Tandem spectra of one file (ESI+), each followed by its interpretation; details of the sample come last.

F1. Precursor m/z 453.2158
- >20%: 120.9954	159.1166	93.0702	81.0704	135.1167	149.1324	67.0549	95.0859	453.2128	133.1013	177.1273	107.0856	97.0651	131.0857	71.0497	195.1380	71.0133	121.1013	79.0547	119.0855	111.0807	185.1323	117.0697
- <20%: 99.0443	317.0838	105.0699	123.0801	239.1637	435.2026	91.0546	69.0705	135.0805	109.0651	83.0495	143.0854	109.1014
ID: By mass alone: 159.1166 C12H15+, 149.1324 C11H17+, 143.0854 C11H11+, 135.1167 C10H15+, 135.0805 C9H11O+, 133.1013 C10H13+, 131.0857 C10H11+, 121.1013 C9H13+, 119.0855 C9H11+, 117.0697 C9H9+, 111.0807 C7H11O+, 109.1014 C8H13+, 109.0651 C7H9O+, 107.0856 C8H11+, 105.0699 C8H9+, 99.0443 C5H7O2+, 97.0651 C6H9O+, 95.0859 C7H11+, 93.0702 C7H9+, 91.0546 C7H7+, 83.0495 C5H7O+, 81.0704 C6H9+, 79.0547 C6H7+, 71.0497 C4H7O+, 71.0133 C3H3O2+, 69.0705 C5H9+, 67.0549 C5H7+. Ranked ion formulas (unconfirmed): C21H33N4O5S+, score 0.24. tR 4.0 min.

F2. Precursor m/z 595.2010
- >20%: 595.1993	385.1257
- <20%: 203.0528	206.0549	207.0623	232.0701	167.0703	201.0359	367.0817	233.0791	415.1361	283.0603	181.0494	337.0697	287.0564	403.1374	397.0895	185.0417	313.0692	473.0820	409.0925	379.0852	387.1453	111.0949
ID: Ion formula C28H35O14+; adduct and structure open. A better scan would help confirm this. tR 4.0 min.

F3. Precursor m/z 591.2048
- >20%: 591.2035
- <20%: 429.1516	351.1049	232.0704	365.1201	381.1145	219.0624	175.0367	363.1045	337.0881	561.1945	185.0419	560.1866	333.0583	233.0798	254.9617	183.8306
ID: [M+Na]+ of C27H36O13; a weak lead is Citrusin B, COc1cc(C(O)C(CO)Oc2c(OC)cc(C=CCO)cc2OC)ccc1OC1OC(CO)C(O)C(O)C1O or something close to it. Likely class: Lignan glycosides. Estimated probability 0.61. tR 4.1 min.
Annotated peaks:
175.0367: C8H8NaO3+
185.0419: C6H10NaO5+
219.0624: C10H12NaO4+
232.0704: C11H13NaO4+•
254.9617: C5H3O12+
333.0583: C14H14NaO8+
337.0881: C14H18NaO8+
351.1049: C15H20NaO8+
363.1045: C16H20NaO8+
365.1201: C16H22NaO8+
381.1145: C16H22NaO9+
429.1516: C21H26NaO8+
561.1945: C26H34NaO12+ loss of CH2O
591.2035: precursor
Possible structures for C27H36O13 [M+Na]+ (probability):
Citrusin B, COc1cc(C(O)C(CO)Oc2c(OC)cc(C=CCO)cc2OC)ccc1OC1OC(CO)C(O)C(O)C1O, p=61%
something else, p=39%

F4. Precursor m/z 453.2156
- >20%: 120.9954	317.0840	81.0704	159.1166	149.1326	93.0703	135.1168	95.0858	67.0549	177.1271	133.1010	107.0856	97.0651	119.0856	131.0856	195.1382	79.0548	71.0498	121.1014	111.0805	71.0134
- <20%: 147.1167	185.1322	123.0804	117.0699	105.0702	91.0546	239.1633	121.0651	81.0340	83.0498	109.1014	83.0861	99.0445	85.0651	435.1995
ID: Ion formula probably C19H34NO11+. The selected precursor is its M+1 isotope peak. Estimated probability 0.72. tR 4.0 min.

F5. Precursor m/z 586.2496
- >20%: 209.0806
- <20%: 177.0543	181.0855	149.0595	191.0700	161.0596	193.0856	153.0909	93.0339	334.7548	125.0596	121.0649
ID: [M+NH4]+ of C27H36O13; a weak lead is Citrusin B, COc1cc(C(O)C(CO)Oc2c(OC)cc(C=CCO)cc2OC)ccc1OC1OC(CO)C(O)C(O)C1O or something close to it. Estimated probability 0.52. tR 4.1 min.
Annotated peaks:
93.0339: C6H5O+
149.0595: C9H9O2+
153.0909: C9H13O2+
161.0596: C10H9O2+
177.0543: C10H9O3+
181.0855: C10H13O3+
191.0700: C11H11O3+
193.0856: C11H13O3+
209.0806: C11H13O4+
Possible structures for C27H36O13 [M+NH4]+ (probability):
Citrusin B, COc1cc(C(O)C(CO)Oc2c(OC)cc(C=CCO)cc2OC)ccc1OC1OC(CO)C(O)C(O)C1O, p=30%
Guaiacylglycerol beta-sinapyl ether 7-O-glucoside, COc1cc(C(OC2OC(CO)C(O)C(O)C2O)C(CO)Oc2c(OC)cc(C=CCO)cc2OC)ccc1O, p=11%
COc1cc(C(O)C(CO)Oc2c(OC)cc(C=CCOC3OC(CO)C(O)C(O)C3O)cc2OC)ccc1O, p=3%
something else, p=56%

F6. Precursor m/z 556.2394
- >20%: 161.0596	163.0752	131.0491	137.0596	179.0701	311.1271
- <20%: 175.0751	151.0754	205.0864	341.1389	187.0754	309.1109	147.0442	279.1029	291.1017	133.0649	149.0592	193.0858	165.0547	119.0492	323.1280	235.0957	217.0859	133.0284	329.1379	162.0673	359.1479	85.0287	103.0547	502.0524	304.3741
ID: [M+NH4]+ of C26H34O12; a weak lead is COc1cc(C(OC2OC(CO)C(O)C(O)C2O)C(CO)Oc2ccc(C=CCO)cc2OC)ccc1O or something close to it. Estimated probability 0.53. tR 3.9 min.
Annotated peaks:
119.0492: C8H7O+
131.0491: C9H7O+
133.0284: C8H5O2+
133.0649: C9H9O+
137.0596: C8H9O2+
147.0442: C9H7O2+
149.0592: C9H9O2+
151.0754: C9H11O2+
161.0596: C10H9O2+
163.0752: C10H11O2+
165.0547: C9H9O3+
175.0751: C11H11O2+
179.0701: C10H11O3+
187.0754: C12H11O2+
193.0858: C11H13O3+
205.0864: C12H13O3+
217.0859: C13H13O3+
235.0957: C13H15O4+
279.1029: C18H15O3+
291.1017: C19H15O3+
329.1379: C19H21O5+
Possible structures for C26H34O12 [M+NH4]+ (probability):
Citrusin A, COc1cc(C=CCO)ccc1OC(CO)C(O)c1ccc(OC2OC(CO)C(O)C(O)C2O)c(OC)c1, p=30%
COc1ccc(C(OC2OC(CO)C(O)C(O)C2O)C(CO)Oc2ccc(C=CCO)cc2OC)cc1O, p=13%
COc1cc(C(OC2OC(CO)C(O)C(O)C2O)C(CO)Oc2ccc(C=CCO)cc2OC)ccc1O, p=11%
COc1cc(C(O)C(CO)Oc2ccc(C=CCOC3OC(CO)C(O)C(O)C3O)cc2OC)ccc1O, p=7%
COc1cc(C(O)C(COC2OC(CO)C(O)C(O)C2O)Oc2ccc(C=CCO)cc2OC)ccc1O, p=7%
something else, p=32%

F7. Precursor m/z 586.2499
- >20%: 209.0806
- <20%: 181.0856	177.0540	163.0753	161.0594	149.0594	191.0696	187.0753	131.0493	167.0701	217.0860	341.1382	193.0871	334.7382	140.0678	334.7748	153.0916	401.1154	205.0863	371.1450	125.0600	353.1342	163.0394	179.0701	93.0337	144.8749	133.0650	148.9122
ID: [M+NH4]+ of C27H36O13; a weak lead is Citrusin B, COc1cc(C(O)C(CO)Oc2c(OC)cc(C=CCO)cc2OC)ccc1OC1OC(CO)C(O)C(O)C1O or something close to it. Estimated probability 0.52. tR 3.9 min.
Annotated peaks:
131.0493: C9H7O+
149.0594: C9H9O2+
153.0916: C9H13O2+
161.0594: C10H9O2+
163.0753: C10H11O2+
167.0701: C9H11O3+
177.0540: C10H9O3+
181.0856: C10H13O3+
187.0753: C12H11O2+
191.0696: C11H11O3+
193.0871: C11H13O3+
205.0863: C12H13O3+
209.0806: C11H13O4+
217.0860: C13H13O3+
Possible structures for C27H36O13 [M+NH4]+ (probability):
Citrusin B, COc1cc(C(O)C(CO)Oc2c(OC)cc(C=CCO)cc2OC)ccc1OC1OC(CO)C(O)C(O)C1O, p=24%
COc1cc(C=CCO)ccc1OC(CO)C(OC1OC(CO)C(O)C(O)C1O)c1cc(OC)c(O)c(OC)c1, p=16%
Guaiacylglycerol beta-sinapyl ether 7-O-glucoside, COc1cc(C(OC2OC(CO)C(O)C(O)C2O)C(CO)Oc2c(OC)cc(C=CCO)cc2OC)ccc1O, p=11%
COc1cc(C(O)C(COC2OC(CO)C(O)C(O)C2O)Oc2c(OC)cc(C=CCO)cc2OC)ccc1O, p=4%
something else, p=45%

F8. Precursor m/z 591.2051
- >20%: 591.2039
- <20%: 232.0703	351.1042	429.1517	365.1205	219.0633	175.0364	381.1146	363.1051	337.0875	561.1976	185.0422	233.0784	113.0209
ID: [M+Na]+ of C27H36O13; a weak lead is Citrusin B, COc1cc(C(O)C(CO)Oc2c(OC)cc(C=CCO)cc2OC)ccc1OC1OC(CO)C(O)C(O)C1O or something close to it. Likely class: Lignan glycosides. Estimated probability 0.61. tR 4.1 min.
Annotated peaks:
175.0364: C8H8NaO3+
185.0422: C6H10NaO5+
219.0633: C10H12NaO4+
232.0703: C11H13NaO4+•
233.0784: C11H14NaO4+
351.1042: C15H20NaO8+
363.1051: C16H20NaO8+
365.1205: C16H22NaO8+
381.1146: C16H22NaO9+
429.1517: C21H26NaO8+
561.1976: C26H34NaO12+ loss of CH2O
591.2039: precursor
Possible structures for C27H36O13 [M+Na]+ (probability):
Citrusin B, COc1cc(C(O)C(CO)Oc2c(OC)cc(C=CCO)cc2OC)ccc1OC1OC(CO)C(O)C(O)C1O, p=61%
something else, p=39%

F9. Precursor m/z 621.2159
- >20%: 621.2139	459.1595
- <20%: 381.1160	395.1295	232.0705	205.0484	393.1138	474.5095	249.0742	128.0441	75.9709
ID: Ion formula C28H38NaO14+; adduct and structure open. A better scan would help confirm this. tR 4.0 min.

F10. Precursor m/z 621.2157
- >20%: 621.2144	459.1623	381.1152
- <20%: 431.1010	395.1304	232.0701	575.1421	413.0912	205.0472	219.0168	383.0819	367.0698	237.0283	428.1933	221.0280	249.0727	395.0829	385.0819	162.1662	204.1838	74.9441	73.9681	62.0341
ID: [M+Na]+ of C28H38O14; a weak lead is COc1cc(C=CCO)cc(OC)c1OC(CO)C(O)c1cc(OC)c(OC2OC(CO)C(O)C(O)C2O)c(OC)c1 or something close to it. Estimated probability 0.51. tR 4.1 min.
Annotated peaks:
205.0472: C9H10NaO4+
221.0280: C5H10NaO8+
232.0701: C11H13NaO4+•
249.0727: C11H14NaO5+
381.1152: C16H22NaO9+
395.0829: C14H19O13+
395.1304: C17H24NaO9+
459.1623: C22H28NaO9+
621.2144: precursor
Possible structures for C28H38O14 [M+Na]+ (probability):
COc1cc(C=CCO)cc(OC)c1OC(CO)C(O)c1cc(OC)c(OC2OC(CO)C(O)C(O)C2O)c(OC)c1, p=16%
COc1cc(C(O)C(COC2OC(CO)C(O)C(O)C2O)Oc2c(OC)cc(C=CCO)cc2OC)cc(OC)c1O, p=7%
COc1cc(OC(CO)C(O)c2cc(OC)c(OC3OC(CO)C(O)C(O)C3O)c(OC)c2)c(OC)cc1C=CCO, p=4%
something else, p=73%

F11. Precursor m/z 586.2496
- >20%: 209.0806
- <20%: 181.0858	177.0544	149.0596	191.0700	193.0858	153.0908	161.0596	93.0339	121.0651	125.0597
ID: [M+NH4]+ of C27H36O13; a weak lead is Citrusin B, COc1cc(C(O)C(CO)Oc2c(OC)cc(C=CCO)cc2OC)ccc1OC1OC(CO)C(O)C(O)C1O or something close to it. Estimated probability 0.52. tR 4.1 min.
Annotated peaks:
149.0596: C9H9O2+
153.0908: C9H13O2+
161.0596: C10H9O2+
177.0544: C10H9O3+
181.0858: C10H13O3+
191.0700: C11H11O3+
193.0858: C11H13O3+
209.0806: C11H13O4+
Possible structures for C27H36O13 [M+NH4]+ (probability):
Citrusin B, COc1cc(C(O)C(CO)Oc2c(OC)cc(C=CCO)cc2OC)ccc1OC1OC(CO)C(O)C(O)C1O, p=30%
Guaiacylglycerol beta-sinapyl ether 7-O-glucoside, COc1cc(C(OC2OC(CO)C(O)C(O)C2O)C(CO)Oc2c(OC)cc(C=CCO)cc2OC)ccc1O, p=11%
COc1cc(C(O)C(CO)Oc2c(OC)cc(C=CCOC3OC(CO)C(O)C(O)C3O)cc2OC)ccc1O, p=3%
something else, p=56%

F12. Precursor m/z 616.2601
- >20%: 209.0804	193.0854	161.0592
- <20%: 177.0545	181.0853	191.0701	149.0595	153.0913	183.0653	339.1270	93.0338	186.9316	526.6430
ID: [M+NH4]+ of C28H38O14; a weak lead is COc1cc(C=CCO)cc(OC)c1OC(CO)C(O)c1cc(OC)c(OC2OC(CO)C(O)C(O)C2O)c(OC)c1 or something close to it. Likely class: Lignan glycosides. Estimated probability 0.52. tR 4.0 min.
Annotated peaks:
149.0595: C9H9O2+
153.0913: C9H13O2+
161.0592: C10H9O2+
177.0545: C10H9O3+
181.0853: C10H13O3+
183.0653: C9H11O4+
191.0701: C11H11O3+
193.0854: C11H13O3+
209.0804: C11H13O4+
Possible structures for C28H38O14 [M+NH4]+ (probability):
COc1cc(C=CCO)cc(OC)c1OC(CO)C(O)c1cc(OC)c(OC2OC(CO)C(O)C(O)C2O)c(OC)c1, p=11%
COc1cc(C(O)C(COC2OC(CO)C(O)C(O)C2O)Oc2c(OC)cc(C=CCO)cc2OC)cc(OC)c1O, p=9%
COc1cc(C(O)C(CO)Oc2c(OC)cc(C=CCOC3OC(CO)C(O)C(O)C3O)cc2OC)cc(OC)c1O, p=4%
COc1cc(C(O)C(COC2C(O)OC(CO)C(O)C2O)Oc2c(OC)cc(C=CCO)cc2OC)cc(OC)c1O, p=3%
something else, p=73%

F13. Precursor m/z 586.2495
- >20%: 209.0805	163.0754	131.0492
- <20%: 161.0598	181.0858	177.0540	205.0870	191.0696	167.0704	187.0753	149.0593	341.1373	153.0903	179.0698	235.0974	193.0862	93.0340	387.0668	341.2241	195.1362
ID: [M+NH4]+ of C27H36O13; a weak lead is Citrusin B, COc1cc(C(O)C(CO)Oc2c(OC)cc(C=CCO)cc2OC)ccc1OC1OC(CO)C(O)C(O)C1O or something close to it. Estimated probability 0.52. tR 3.9 min.
Annotated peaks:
131.0492: C9H7O+
149.0593: C9H9O2+
161.0598: C10H9O2+
163.0754: C10H11O2+
167.0704: C9H11O3+
177.0540: C10H9O3+
181.0858: C10H13O3+
187.0753: C12H11O2+
191.0696: C11H11O3+
205.0870: C12H13O3+
209.0805: C11H13O4+
Possible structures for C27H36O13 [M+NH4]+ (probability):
Citrusin B, COc1cc(C(O)C(CO)Oc2c(OC)cc(C=CCO)cc2OC)ccc1OC1OC(CO)C(O)C(O)C1O, p=24%
COc1cc(C=CCO)ccc1OC(CO)C(OC1OC(CO)C(O)C(O)C1O)c1cc(OC)c(O)c(OC)c1, p=16%
Guaiacylglycerol beta-sinapyl ether 7-O-glucoside, COc1cc(C(OC2OC(CO)C(O)C(O)C2O)C(CO)Oc2c(OC)cc(C=CCO)cc2OC)ccc1O, p=11%
COc1cc(C(O)C(COC2OC(CO)C(O)C(O)C2O)Oc2c(OC)cc(C=CCO)cc2OC)ccc1O, p=4%
something else, p=45%

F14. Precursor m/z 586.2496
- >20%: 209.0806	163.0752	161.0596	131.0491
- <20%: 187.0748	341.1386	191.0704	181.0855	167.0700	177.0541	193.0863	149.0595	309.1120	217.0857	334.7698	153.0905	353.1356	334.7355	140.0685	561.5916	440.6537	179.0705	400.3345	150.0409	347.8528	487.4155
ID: [M+NH4]+ of C27H36O13; a weak lead is Citrusin B, COc1cc(C(O)C(CO)Oc2c(OC)cc(C=CCO)cc2OC)ccc1OC1OC(CO)C(O)C(O)C1O or something close to it. Estimated probability 0.52. tR 3.9 min.
Annotated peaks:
131.0491: C9H7O+
149.0595: C9H9O2+
161.0596: C10H9O2+
163.0752: C10H11O2+
167.0700: C9H11O3+
177.0541: C10H9O3+
181.0855: C10H13O3+
187.0748: C12H11O2+
191.0704: C11H11O3+
193.0863: C11H13O3+
209.0806: C11H13O4+
217.0857: C13H13O3+
309.1120: C19H17O4+
Possible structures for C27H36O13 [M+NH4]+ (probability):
Citrusin B, COc1cc(C(O)C(CO)Oc2c(OC)cc(C=CCO)cc2OC)ccc1OC1OC(CO)C(O)C(O)C1O, p=24%
COc1cc(C=CCO)ccc1OC(CO)C(OC1OC(CO)C(O)C(O)C1O)c1cc(OC)c(O)c(OC)c1, p=16%
Guaiacylglycerol beta-sinapyl ether 7-O-glucoside, COc1cc(C(OC2OC(CO)C(O)C(O)C2O)C(CO)Oc2c(OC)cc(C=CCO)cc2OC)ccc1O, p=11%
COc1cc(C(O)C(COC2OC(CO)C(O)C(O)C2O)Oc2c(OC)cc(C=CCO)cc2OC)ccc1O, p=4%
something else, p=45%

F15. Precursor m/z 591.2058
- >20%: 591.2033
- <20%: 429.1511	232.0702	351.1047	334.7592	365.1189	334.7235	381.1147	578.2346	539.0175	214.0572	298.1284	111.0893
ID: [M+Na]+ of C27H36O13; a weak lead is Citrusin B, COc1cc(C(O)C(CO)Oc2c(OC)cc(C=CCO)cc2OC)ccc1OC1OC(CO)C(O)C(O)C1O or something close to it. A better scan would help confirm this. Estimated probability 0.50. tR 4.0 min.
Annotated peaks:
232.0702: C11H13NaO4+•
351.1047: C15H20NaO8+
381.1147: C16H22NaO9+
429.1511: C21H26NaO8+
591.2033: precursor
Possible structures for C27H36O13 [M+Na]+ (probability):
Citrusin B, COc1cc(C(O)C(CO)Oc2c(OC)cc(C=CCO)cc2OC)ccc1OC1OC(CO)C(O)C(O)C1O, p=33%
Guaiacylglycerol beta-sinapyl ether 7-O-glucoside, COc1cc(C(OC2OC(CO)C(O)C(O)C2O)C(CO)Oc2c(OC)cc(C=CCO)cc2OC)ccc1O, p=3%
something else, p=64%

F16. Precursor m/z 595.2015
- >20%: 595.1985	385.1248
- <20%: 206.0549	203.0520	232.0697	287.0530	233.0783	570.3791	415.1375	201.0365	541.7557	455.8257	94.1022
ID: Precursor loses C6H12O6 to 415.1375. Ranked ion formulas (unconfirmed): C26H36NaO14+, score 0.19. tR 4.0 min.

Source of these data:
Organism or sample type: Leucanthemum
Instrument: Orbitrap Fusion
Sample metadata: setting: botanical garden, adult live plants; material: leaf
Dataset: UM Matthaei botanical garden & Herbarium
Tags: Plant peptides
MassIVE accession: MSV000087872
